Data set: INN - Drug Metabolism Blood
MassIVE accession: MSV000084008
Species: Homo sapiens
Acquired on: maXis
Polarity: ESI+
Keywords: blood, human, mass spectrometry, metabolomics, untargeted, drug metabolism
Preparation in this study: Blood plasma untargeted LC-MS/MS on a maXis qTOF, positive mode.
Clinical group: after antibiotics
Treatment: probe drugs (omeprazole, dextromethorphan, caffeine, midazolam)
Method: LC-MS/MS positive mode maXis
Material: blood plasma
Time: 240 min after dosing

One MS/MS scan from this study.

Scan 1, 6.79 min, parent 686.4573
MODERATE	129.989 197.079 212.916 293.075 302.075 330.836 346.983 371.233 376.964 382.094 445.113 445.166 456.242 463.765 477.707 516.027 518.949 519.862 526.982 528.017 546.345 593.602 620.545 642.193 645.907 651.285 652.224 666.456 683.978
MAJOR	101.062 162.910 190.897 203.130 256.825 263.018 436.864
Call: Losses from the precursor: HF to 666.456. By mass alone: 101.062 C5H9O2+. Formula: undetermined. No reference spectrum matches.
